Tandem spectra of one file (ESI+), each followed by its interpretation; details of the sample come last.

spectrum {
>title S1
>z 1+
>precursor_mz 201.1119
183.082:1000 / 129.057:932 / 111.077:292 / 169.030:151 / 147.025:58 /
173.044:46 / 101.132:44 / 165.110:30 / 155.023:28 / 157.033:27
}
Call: Best ion formula, uncertain: C10H17O4+. This scan alone may not settle the call. Some main peaks are unassigned, so the spectrum may be mixed. Eluted at 0.7 min.

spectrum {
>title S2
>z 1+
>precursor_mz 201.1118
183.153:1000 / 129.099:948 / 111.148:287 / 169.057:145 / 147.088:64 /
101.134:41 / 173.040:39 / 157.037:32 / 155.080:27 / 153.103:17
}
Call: Best ion formula, uncertain: C10H17O4+. This scan alone may not settle the call. Some main peaks are unassigned, so the spectrum may be mixed. Eluted at 0.7 min.

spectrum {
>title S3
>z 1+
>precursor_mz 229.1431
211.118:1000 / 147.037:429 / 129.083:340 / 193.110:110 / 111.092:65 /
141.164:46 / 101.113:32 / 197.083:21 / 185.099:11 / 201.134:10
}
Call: Best ion formula, uncertain: C12H21O4+. This scan alone may not settle the call. Some main peaks are unassigned, so the spectrum may be mixed. Eluted at 0.7 min.

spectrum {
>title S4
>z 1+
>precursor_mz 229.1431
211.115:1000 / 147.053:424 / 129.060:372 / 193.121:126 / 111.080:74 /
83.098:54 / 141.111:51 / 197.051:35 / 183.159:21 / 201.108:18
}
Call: Composition C12H21O4+; not identified further. This scan alone may not settle the call. Some main peaks are unassigned, so the spectrum may be mixed. Eluted at 0.7 min.

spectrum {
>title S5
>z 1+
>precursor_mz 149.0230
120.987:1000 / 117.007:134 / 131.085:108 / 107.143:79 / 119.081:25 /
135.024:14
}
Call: Best ion formula, uncertain: C8H5O3+. This scan alone may not settle the call. Some main peaks are unassigned, so the spectrum may be mixed. Eluted at 0.6 min.

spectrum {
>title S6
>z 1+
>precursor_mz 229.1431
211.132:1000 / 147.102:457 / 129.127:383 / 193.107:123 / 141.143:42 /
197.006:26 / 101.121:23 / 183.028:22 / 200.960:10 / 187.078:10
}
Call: Best ion formula, uncertain: C12H21O4+. This scan alone may not settle the call. (p = 0.68). Eluted at 0.6 min.

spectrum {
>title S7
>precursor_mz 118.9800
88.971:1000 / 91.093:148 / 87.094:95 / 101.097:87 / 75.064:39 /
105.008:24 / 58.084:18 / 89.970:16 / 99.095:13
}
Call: Reads as inorganic or metal-containing ion. This scan alone may not settle the call. (p = 0.78). Eluted at 0.6 min.

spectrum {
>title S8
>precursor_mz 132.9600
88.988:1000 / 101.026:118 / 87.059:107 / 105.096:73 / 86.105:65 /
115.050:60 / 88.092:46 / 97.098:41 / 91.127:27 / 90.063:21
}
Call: Reads as inorganic or metal-containing ion. This scan alone may not settle the call. (p = 0.78). Eluted at 0.6 min.

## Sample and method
Sample origin: Homo sapiens
MS platform: LTQ Orbitrap Velos (Thermo Scientific)
Study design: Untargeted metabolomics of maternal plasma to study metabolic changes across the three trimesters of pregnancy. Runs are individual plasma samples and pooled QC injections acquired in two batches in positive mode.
Sample metadata: material: maternal plasma
Project: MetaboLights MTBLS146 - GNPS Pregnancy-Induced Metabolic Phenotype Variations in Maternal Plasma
